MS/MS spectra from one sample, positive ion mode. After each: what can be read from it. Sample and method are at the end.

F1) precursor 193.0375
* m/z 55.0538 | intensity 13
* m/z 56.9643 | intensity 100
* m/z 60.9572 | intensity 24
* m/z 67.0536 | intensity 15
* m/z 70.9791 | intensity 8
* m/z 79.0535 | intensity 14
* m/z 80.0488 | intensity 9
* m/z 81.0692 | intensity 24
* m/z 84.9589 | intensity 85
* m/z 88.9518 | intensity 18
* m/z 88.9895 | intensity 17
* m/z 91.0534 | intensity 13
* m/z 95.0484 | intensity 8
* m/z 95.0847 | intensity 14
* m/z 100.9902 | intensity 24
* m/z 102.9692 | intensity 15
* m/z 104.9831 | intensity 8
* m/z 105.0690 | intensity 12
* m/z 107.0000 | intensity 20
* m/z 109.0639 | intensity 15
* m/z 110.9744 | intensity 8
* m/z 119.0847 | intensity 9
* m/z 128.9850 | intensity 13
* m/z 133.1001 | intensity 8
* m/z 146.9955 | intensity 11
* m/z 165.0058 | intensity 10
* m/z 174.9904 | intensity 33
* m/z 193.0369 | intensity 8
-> Probably not a sample metabolite as such: calcium adduct ion, CaC5H13O5+. tR 3.0 min.

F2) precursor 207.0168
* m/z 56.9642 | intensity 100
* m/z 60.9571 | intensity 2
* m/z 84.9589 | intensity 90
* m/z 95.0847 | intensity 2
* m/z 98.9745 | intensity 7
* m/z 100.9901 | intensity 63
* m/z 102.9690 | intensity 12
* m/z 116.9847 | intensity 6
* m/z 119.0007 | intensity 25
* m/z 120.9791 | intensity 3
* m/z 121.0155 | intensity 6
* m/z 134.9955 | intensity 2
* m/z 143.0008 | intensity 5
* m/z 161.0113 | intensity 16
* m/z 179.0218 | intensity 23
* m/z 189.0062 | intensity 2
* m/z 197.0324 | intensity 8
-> Probably not a sample metabolite as such: calcium adduct ion, CaC5H11O6+. tR 3.0 min.

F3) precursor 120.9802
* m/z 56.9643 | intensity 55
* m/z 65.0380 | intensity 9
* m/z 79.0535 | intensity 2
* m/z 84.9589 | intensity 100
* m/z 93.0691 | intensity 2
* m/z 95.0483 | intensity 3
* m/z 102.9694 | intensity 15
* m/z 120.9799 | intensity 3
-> Probably not a sample metabolite as such: calcium adduct ion, CaCH5O4+. tR 3.0 min.

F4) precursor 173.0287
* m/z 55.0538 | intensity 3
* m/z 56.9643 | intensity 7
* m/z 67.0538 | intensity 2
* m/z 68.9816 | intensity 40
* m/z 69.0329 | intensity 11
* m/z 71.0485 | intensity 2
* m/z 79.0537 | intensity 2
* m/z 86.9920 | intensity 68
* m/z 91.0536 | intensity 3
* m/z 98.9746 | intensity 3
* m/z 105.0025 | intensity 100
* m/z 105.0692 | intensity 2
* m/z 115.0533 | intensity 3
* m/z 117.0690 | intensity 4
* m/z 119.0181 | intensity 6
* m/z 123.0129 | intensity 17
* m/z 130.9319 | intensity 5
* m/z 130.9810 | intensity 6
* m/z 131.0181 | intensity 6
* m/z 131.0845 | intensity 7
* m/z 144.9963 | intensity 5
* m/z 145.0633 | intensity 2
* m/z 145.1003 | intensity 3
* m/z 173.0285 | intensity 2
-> Probably not a sample metabolite as such: magnesium adduct ion, MgC5H9O5+. tR 3.0 min.

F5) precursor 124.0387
* m/z 51.0227 | intensity 3
* m/z 53.0382 | intensity 7 | label C4H5+ loss of C2HNO2
* m/z 54.0335 | intensity 3
* m/z 55.0540 | intensity 3
* m/z 56.0491 | intensity 3
* m/z 56.9644 | intensity 2
* m/z 67.0539 | intensity 3
* m/z 68.0490 | intensity 21 | label C4H6N+ loss of C2O2
* m/z 69.0441 | intensity 5
* m/z 69.9824 | intensity 3
* m/z 78.0332 | intensity 14 | label C5H4N+ loss of CH2O2
* m/z 79.0537 | intensity 7
* m/z 80.0488 | intensity 28 | label C5H6N+ loss of CO2
* m/z 81.0522 | intensity 38
* m/z 81.0569 | intensity 5
* m/z 82.0645 | intensity 5
* m/z 87.9928 | intensity 5
* m/z 94.0279 | intensity 4 | label C5H4NO+ loss of CH2O
* m/z 94.0645 | intensity 3
* m/z 95.0485 | intensity 3
* m/z 96.0436 | intensity 92 | label C5H6NO+ loss of CO
* m/z 96.0801 | intensity 9
* m/z 97.0470 | intensity 9
* m/z 106.0033 | intensity 8
* m/z 106.0644 | intensity 4
* m/z 109.0514 | intensity 4
* m/z 112.0385 | intensity 88
* m/z 124.0384 | intensity 100 | label C6H6NO2+ precursor
-> C6H6NO2+; most likely C6H5NO2 as [M+H]+. No structure assigned. tR 3.0 min.

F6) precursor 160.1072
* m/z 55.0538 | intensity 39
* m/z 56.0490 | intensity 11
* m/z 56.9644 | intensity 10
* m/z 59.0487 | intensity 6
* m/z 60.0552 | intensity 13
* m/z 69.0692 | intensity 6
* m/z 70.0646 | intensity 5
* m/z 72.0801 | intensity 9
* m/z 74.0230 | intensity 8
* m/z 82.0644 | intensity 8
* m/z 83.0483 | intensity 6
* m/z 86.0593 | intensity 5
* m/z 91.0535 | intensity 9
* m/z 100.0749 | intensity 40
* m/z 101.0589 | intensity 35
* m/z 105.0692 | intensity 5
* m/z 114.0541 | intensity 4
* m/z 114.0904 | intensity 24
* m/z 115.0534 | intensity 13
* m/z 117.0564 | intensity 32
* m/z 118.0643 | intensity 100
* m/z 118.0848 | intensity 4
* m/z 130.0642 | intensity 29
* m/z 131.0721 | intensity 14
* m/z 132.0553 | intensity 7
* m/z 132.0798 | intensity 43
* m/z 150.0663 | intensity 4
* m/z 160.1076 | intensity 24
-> Ion formula probably C6H14N3O2+. Some main peaks are unassigned, so the spectrum may be mixed. tR 3.0 min.

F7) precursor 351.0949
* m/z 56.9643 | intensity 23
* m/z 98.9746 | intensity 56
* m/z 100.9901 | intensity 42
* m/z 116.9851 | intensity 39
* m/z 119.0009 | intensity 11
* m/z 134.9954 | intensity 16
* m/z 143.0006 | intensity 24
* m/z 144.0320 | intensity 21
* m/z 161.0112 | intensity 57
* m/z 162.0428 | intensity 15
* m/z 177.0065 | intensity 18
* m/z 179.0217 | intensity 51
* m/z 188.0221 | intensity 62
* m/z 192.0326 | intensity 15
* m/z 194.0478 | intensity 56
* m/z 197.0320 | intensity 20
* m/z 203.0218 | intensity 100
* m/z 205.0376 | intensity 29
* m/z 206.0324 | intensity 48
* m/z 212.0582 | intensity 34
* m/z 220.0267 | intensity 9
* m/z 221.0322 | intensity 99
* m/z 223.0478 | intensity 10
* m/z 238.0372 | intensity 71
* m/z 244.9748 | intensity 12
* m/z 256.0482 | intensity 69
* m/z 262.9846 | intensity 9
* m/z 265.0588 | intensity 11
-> Probably not a sample metabolite as such: calcium adduct ion, CaC12H23O9+. tR 3.0 min.

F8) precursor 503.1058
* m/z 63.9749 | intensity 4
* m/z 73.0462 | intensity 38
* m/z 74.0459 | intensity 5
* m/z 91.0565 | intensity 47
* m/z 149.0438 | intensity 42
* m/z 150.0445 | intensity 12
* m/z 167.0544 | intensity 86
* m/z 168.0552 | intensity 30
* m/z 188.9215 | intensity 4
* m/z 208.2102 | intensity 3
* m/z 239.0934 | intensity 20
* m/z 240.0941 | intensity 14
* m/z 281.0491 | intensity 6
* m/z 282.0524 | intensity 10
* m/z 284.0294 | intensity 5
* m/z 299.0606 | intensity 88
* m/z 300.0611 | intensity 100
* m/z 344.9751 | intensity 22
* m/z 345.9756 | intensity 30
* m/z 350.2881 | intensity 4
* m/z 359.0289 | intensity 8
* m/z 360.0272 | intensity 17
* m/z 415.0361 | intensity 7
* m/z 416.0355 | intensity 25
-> Reads as siloxane background ion. tR 3.0 min.

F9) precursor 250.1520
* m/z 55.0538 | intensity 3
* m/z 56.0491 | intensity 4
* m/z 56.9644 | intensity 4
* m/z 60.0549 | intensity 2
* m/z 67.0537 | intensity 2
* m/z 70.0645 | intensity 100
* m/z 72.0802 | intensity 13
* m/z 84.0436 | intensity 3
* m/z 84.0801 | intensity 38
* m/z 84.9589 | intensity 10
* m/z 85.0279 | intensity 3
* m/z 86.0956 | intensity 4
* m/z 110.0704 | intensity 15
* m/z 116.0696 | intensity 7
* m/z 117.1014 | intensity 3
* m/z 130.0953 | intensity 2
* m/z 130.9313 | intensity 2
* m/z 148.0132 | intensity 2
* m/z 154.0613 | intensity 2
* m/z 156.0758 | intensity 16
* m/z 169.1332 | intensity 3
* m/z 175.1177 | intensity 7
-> Low-mass fragments fit 156.0758 C6H10N3O2+, 116.0696 C5H10NO2+, 110.0704 C5H8N3+, 84.0801 C5H10N+, 72.0802 C4H10N+, 70.0645 C4H8N+. Often a marker: 84.0801 (lysine or pipecolate immonium), 70.0645 (proline immonium); isomers are possible. tR 3.0 min.

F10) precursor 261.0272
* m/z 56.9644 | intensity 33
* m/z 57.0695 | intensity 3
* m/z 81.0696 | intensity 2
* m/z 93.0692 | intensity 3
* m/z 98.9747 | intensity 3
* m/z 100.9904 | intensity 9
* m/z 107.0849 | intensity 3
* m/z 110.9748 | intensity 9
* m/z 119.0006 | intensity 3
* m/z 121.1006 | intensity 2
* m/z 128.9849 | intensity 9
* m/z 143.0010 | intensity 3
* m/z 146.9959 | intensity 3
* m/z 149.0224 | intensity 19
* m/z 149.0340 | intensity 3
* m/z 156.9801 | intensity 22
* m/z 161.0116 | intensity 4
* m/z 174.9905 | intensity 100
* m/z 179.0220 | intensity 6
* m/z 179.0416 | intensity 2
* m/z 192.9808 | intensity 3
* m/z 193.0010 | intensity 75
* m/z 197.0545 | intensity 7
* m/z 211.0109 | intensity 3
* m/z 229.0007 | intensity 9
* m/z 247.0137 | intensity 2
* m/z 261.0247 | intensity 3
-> Probably not a sample metabolite as such: calcium adduct ion, CaC8H13O7+. tR 3.0 min.

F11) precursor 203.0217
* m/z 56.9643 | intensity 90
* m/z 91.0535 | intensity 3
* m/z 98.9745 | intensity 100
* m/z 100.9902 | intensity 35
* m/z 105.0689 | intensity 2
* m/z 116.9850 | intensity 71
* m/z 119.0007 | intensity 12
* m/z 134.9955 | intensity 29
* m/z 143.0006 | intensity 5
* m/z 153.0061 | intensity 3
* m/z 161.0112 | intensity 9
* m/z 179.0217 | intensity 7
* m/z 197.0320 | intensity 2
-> Probably not a sample metabolite as such: calcium adduct ion, CaC6H11O5+. tR 3.0 min.

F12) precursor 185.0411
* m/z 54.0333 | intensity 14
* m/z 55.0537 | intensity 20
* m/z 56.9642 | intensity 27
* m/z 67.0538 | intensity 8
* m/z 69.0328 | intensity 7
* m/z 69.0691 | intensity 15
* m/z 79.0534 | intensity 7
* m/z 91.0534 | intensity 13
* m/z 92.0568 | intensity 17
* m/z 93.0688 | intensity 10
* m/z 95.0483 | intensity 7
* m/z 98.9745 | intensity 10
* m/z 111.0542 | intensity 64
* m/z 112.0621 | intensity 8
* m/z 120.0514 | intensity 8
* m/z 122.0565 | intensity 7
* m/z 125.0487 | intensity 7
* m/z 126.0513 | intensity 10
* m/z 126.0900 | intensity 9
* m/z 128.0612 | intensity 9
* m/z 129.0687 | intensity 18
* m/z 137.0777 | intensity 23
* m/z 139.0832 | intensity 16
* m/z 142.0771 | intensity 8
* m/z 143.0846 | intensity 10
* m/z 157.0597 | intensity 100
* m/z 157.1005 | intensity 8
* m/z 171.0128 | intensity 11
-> Ion formula probably C6H10NaO5+. Another ion of the same compound would help confirm this. Some main peaks are unassigned, so the spectrum may be mixed. tR 3.0 min.

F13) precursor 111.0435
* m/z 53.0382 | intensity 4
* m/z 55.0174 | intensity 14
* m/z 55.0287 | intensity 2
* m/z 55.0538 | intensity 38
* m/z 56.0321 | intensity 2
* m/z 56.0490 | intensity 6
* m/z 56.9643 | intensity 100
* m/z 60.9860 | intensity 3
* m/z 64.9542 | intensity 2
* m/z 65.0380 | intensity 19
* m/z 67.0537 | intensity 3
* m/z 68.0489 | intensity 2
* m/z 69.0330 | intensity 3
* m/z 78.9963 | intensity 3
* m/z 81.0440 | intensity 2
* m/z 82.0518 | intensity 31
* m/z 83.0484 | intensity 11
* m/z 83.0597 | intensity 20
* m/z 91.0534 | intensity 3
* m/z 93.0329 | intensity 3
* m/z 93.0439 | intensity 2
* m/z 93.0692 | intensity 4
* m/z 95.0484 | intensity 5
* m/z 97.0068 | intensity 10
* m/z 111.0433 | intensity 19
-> C6H7O2+; most likely C6H6O2 as [M+H]+. No structure assigned. Some main peaks are unassigned, so the spectrum may be mixed. tR 3.0 min.

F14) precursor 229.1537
* m/z 56.9643 | intensity 1
* m/z 58.0646 | intensity 8 | label C3H8N+ loss of C8H13NO3
* m/z 59.0725 | intensity 2
* m/z 60.0803 | intensity 10 | label C3H10N+ loss of C8H11NO3
* m/z 68.0490 | intensity 1
* m/z 70.0645 | intensity 38 | label C4H8N+ loss of C7H13NO3
* m/z 96.0799 | intensity 1
* m/z 114.0541 | intensity 5 | label C5H8NO2+ loss of C6H13NO
* m/z 114.0905 | intensity 2
* m/z 116.0696 | intensity 1
* m/z 124.0748 | intensity 5 | label C7H10NO+ loss of C4H11NO2
* m/z 142.0853 | intensity 45 | label C7H12NO2+ loss of C4H9NO
* m/z 170.0797 | intensity 2 | label C8H12NO3+ loss of C3H9N
* m/z 229.1534 | intensity 100 | label C11H21N2O3+ precursor
-> [M]+ of C11H21N2O3; best candidate, uncertain: Tmap, CC(C(=O)N1CCCC1C(=O)[O-])[N+](C)(C)C. tR 3.0 min.
Structure candidates for C11H20N2O3 [M]+, most likely first: Tmap, CC(C(=O)N1CCCC1C(=O)[O-])[N+](C)(C)C 0.70; something else 0.30

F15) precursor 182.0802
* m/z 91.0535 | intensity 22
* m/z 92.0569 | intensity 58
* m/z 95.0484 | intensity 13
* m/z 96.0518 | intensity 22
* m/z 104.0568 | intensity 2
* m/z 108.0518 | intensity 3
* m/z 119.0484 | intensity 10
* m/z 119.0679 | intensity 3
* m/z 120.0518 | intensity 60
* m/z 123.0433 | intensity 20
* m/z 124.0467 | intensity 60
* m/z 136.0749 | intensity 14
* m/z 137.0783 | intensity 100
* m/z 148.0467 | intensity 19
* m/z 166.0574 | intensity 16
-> Ion formula C9H12NO3+; adduct and structure open. Some main peaks are unassigned, so the spectrum may be mixed. tR 3.0 min.

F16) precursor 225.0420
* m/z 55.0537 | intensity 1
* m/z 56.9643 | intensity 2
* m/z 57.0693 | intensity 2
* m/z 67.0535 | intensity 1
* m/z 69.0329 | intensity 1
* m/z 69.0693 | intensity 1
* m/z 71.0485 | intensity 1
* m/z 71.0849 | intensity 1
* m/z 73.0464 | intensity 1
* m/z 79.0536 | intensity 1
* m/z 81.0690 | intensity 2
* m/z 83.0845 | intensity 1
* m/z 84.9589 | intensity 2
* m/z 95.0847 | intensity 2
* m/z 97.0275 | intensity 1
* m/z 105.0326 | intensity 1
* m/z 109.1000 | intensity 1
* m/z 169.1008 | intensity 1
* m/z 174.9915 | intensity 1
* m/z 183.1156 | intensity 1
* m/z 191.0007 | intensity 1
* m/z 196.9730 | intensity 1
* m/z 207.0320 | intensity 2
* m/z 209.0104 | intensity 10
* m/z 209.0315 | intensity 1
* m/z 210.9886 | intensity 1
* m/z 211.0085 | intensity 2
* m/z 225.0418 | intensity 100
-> Low-mass fragments fit 97.0275 C5H5O2+, 83.0845 C6H11+, 81.0690 C6H9+, 79.0536 C6H7+, 71.0849 C5H11+, 71.0485 C4H7O+, 69.0693 C5H9+, 69.0329 C4H5O+, 67.0535 C5H7+, 57.0693 C4H9+, 55.0537 C4H7+. tR 3.0 min.

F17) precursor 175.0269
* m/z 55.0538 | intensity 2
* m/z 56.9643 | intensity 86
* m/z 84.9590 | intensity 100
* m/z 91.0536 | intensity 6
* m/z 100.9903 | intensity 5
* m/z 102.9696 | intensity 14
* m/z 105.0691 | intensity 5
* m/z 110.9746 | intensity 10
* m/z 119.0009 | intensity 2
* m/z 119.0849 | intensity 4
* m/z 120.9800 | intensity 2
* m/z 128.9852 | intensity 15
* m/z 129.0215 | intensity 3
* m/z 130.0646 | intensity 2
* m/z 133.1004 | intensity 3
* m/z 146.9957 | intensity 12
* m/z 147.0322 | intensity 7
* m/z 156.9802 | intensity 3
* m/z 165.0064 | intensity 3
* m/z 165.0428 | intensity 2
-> Probably not a sample metabolite as such: calcium adduct ion, CaC5H11O4+. tR 3.0 min.

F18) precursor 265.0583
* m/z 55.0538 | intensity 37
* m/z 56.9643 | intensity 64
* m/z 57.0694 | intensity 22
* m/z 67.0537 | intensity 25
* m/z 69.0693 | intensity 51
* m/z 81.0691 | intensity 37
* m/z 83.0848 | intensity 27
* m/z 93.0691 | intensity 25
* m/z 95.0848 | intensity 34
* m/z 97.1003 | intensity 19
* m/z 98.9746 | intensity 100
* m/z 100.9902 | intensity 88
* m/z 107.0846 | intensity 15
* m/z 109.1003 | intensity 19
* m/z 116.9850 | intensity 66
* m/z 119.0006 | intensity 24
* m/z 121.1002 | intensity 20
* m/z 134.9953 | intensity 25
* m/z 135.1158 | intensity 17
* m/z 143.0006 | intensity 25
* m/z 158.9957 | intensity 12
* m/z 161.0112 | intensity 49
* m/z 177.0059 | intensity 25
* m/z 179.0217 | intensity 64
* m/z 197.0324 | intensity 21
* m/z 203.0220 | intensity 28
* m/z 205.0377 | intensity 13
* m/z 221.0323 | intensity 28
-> Probably not a sample metabolite as such: calcium adduct ion, CaC8H17O7+. tR 3.0 min.

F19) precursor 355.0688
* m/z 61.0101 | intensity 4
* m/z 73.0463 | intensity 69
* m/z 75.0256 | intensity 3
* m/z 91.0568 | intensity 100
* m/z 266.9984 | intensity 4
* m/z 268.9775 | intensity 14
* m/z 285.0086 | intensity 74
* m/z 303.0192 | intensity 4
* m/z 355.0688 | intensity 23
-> Reads as siloxane background ion. tR 3.0 min.

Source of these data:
Organism: Homo sapiens
Mass spectrometer: Orbitrap Fusion Lumos
Preparation in this study: Plasma protein precipitation with cold ethanol, reconstituted; Vanquish UPLC, Acquity HSS T3 C18 column, 350 uL/min, 45 C; Orbitrap Fusion Lumos, positive mode.
Sample: method: C18 HSS T3, positive mode; group: suite 3 material A; material: plasma (NIST RM 8231 suite); extract: cold ethanol protein precipitation
Study: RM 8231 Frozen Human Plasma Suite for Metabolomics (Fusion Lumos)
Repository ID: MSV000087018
